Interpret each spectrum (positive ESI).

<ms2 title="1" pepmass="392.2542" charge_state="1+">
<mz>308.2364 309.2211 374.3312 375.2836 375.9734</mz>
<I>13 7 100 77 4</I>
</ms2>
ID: Best ion formula, uncertain: C21H34N3O4+. A better scan would help confirm this. Some main peaks are unassigned, so the spectrum may be mixed. RT = 11.3 min

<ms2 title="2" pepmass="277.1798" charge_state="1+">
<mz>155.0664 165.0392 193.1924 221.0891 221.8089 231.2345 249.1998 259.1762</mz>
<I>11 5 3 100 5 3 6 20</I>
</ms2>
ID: Best ion formula, uncertain: C17H25O3+. Another ion of the same compound would help confirm this. Some main peaks are unassigned, so the spectrum may be mixed. RT = 11.2 min

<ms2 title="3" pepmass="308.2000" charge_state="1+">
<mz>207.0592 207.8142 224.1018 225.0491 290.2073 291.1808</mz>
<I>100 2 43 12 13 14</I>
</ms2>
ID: Best ion formula, uncertain: C21H26NO+. A better scan would help confirm this. Some main peaks are unassigned, so the spectrum may be mixed. RT = 10.9 min

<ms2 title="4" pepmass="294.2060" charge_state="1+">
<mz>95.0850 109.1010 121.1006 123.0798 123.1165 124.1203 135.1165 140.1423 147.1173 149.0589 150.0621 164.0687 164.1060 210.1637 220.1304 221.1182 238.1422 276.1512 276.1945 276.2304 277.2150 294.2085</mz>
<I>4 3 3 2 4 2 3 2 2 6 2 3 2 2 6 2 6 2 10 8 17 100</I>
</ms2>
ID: Neutral losses: H2O to 276.1945, C4H8 to 238.1422. Low-mass fragments fit 147.1173 C11H15+, 140.1423 C9H18N+, 135.1165 C10H15+, 123.1165 C9H15+, 121.1006 C9H13+, 109.1010 C8H13+, 95.0850 C7H11+. No confident formula. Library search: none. RT = 11.8 min

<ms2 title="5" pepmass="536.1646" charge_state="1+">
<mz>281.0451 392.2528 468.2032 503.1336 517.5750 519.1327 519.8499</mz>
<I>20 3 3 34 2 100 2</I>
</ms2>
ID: Likely siloxane background ion. A better scan would help confirm this. RT = 11.5 min

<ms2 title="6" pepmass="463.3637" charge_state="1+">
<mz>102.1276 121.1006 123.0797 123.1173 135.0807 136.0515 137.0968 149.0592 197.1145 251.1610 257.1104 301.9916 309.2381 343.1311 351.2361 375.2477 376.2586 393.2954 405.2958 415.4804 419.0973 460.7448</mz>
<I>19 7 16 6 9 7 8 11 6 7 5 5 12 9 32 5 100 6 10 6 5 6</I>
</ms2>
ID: Low-mass fragments fit 135.0807 C9H11O+, 123.1173 C9H15+, 121.1006 C9H13+, 102.1276 C6H16N+. Candidate ion formulas, none certain: C26H47N4O3+ 0.17. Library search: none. RT = 12.2 min

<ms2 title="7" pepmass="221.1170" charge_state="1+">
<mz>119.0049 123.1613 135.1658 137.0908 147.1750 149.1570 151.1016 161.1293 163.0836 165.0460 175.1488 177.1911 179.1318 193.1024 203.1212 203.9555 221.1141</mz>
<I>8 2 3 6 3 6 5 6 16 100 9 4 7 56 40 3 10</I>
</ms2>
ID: The ion is C13H17O3+. A better scan would help confirm this. Some main peaks are unassigned, so the spectrum may be mixed. RT = 11.2 min

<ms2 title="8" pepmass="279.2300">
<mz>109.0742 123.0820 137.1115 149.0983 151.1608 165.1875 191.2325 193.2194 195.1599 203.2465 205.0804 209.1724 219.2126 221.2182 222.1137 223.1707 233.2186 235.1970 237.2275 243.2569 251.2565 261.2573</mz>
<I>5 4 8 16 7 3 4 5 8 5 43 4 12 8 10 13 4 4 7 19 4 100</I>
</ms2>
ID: The ion is C18H31O2+. A better scan would help confirm this. Some main peaks are unassigned, so the spectrum may be mixed. RT = 11.8 min

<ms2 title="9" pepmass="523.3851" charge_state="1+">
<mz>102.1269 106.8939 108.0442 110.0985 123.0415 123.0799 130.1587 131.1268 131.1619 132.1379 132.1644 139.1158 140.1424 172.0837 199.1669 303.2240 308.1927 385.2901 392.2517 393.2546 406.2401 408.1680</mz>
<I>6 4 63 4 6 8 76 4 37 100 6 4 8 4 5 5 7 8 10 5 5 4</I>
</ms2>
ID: Low-mass fragments fit 140.1424 C9H18N+, 132.1379 C7H18NO+, 130.1587 C8H20N+, 102.1269 C6H16N+. No confident formula. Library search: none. RT = 11.1 min

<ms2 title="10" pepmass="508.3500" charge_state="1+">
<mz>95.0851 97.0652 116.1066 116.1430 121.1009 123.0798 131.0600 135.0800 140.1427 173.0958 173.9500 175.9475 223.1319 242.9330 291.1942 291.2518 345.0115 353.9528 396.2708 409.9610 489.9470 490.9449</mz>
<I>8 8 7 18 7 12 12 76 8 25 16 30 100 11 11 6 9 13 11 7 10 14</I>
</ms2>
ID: Low-mass fragments fit 140.1427 C9H18N+, 131.0600 C8H7N2+, 121.1009 C9H13+, 116.1430 C7H18N+, 97.0652 C6H9O+, 95.0851 C7H11+. No confident formula. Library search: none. RT = 11.9 min

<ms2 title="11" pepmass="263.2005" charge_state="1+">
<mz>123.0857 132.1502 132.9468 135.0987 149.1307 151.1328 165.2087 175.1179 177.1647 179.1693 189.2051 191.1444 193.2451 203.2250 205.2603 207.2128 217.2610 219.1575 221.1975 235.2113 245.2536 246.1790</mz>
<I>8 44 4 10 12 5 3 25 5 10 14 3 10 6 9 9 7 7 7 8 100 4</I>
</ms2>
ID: Best ion formula, uncertain: C17H27O2+. A better scan would help confirm this. Some main peaks are unassigned, so the spectrum may be mixed. RT = 12.2 min

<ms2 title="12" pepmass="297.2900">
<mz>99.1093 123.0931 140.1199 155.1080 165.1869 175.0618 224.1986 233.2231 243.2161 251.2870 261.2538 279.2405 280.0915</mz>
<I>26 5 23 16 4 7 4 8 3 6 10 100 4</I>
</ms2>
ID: The ion is C18H37N2O+. A better scan would help confirm this. Some main peaks are unassigned, so the spectrum may be mixed. RT = 11.3 min

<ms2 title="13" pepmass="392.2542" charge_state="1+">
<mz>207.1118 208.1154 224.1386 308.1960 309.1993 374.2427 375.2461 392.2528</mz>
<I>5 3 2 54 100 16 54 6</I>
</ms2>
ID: Best ion formula, uncertain: C21H34N3O4+. A better scan would help confirm this. Some main peaks are unassigned, so the spectrum may be mixed. RT = 11.3 min

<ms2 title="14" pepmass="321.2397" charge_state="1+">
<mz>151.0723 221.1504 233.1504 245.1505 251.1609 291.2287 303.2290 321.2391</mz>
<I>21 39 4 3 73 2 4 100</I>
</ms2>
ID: Best ion formula, uncertain: C18H34NaO3+. This spectrum alone may not be enough to confirm it. RT = 11.3 min.
Assigned peaks: 151.0723 C7H12NaO2+ | 221.1504 C12H22NaO2+ | 233.1504 C13H22NaO2+ | 251.1609 C13H24NaO3+ | 303.2290 C18H32NaO2+ | 321.2391 C18H34NaO3+ precursor

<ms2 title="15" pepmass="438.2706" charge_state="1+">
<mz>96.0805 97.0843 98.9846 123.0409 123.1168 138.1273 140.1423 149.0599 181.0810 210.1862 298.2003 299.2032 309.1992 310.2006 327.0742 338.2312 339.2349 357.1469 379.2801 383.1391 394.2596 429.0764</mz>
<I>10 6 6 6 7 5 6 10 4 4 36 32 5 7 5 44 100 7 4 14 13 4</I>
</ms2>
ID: Low-mass fragments fit 140.1423 C9H18N+, 123.1168 C9H15+, 96.0805 C6H10N+. No confident formula. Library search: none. RT = 11.9 min

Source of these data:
Organism or sample type: Homo sapiens
Acquired on: LTQ Orbitrap Velos
Time: 24 h
Treatment: icMERS-CoV infection
Material: primary lung fibroblasts
Method: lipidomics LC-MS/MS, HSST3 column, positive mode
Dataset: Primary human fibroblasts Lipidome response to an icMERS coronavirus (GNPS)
